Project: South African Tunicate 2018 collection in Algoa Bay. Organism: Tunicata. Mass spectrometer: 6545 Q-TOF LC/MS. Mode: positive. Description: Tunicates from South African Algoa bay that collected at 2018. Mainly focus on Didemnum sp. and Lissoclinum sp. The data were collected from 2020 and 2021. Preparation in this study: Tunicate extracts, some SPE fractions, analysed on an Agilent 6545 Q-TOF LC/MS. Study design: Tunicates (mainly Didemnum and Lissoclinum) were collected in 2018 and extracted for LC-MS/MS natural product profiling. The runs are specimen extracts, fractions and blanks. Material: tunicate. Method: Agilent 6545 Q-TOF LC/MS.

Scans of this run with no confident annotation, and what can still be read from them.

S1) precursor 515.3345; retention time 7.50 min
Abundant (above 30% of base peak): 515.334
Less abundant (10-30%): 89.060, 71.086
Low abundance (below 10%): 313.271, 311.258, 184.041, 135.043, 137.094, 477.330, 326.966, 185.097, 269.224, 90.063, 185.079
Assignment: Best ion formula, uncertain: C29H48NaO6+.
Peak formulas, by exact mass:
- 71.086 C5H11+
- 135.043 C8H7O2+
- 137.094 C7H14NaO+
- 185.079 C7H14NaO4+
- 185.097 C13H13O+
- 311.258 C19H35O3+
- 515.334 C29H48NaO6+ precursor

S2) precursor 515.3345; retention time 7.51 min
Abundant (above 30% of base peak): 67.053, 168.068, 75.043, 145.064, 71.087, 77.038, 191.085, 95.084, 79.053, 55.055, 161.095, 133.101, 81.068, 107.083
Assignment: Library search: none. Formula: undetermined. Low-mass fragments fit 133.101 C10H13+, 77.038 C6H5+, 75.043 C3H7O2+, 55.055 C4H7+.

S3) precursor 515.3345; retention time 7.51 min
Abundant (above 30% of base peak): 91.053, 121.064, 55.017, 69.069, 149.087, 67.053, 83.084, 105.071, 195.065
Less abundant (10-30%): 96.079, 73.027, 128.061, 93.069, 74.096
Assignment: Best ion formula, uncertain: C29H48NaO6+.

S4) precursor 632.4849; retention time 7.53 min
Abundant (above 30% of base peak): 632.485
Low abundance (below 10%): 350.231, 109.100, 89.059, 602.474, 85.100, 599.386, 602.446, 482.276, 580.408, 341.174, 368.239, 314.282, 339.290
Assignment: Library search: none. Formula: undetermined. Neutral losses: CH2O to 602.474. Low-mass fragments fit 89.059 C4H9O2+, 85.100 C6H13+. Possible markers: 89.059 (polyethylene glycol unit).

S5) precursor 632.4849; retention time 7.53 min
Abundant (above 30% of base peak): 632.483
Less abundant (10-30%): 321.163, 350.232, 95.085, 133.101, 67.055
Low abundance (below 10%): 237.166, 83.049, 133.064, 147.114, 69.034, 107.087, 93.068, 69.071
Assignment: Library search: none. Formula: undetermined. Low-mass fragments fit 133.101 C10H13+, 95.085 C7H11+, 83.049 C5H7O+, 69.071 C5H9+, 69.034 C4H5O+.

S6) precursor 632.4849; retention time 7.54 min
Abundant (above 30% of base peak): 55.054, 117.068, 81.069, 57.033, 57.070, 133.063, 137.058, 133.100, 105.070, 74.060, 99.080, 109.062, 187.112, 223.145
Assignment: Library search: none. Formula: undetermined. Low-mass fragments fit 105.070 C8H9+, 81.069 C6H9+, 74.060 C3H8NO+, 57.070 C4H9+, 57.033 C3H5O+, 55.054 C4H7+.

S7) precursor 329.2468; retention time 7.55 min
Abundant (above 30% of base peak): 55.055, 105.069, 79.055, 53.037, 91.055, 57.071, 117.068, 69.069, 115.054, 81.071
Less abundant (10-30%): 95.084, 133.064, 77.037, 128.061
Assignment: Best ion formula, uncertain: C22H33O2+.
Peak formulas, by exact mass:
- 55.055 C4H7+
- 57.071 C4H9+
- 69.069 C5H9+
- 79.055 C6H7+
- 81.071 C6H9+
- 91.055 C7H7+
- 105.069 C8H9+
- 115.054 C9H7+
- 133.064 C9H9O+ loss of C13H24O

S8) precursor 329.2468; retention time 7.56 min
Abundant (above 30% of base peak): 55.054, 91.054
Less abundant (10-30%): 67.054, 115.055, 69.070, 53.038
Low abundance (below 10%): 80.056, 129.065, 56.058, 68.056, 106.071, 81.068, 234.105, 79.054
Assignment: Best ion formula, uncertain: C22H33O2+.
Peak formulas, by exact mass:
- 53.038 C4H5+
- 55.054 C4H7+
- 67.054 C5H7+
- 69.070 C5H9+
- 79.054 C6H7+
- 91.054 C7H7+
- 115.055 C9H7+
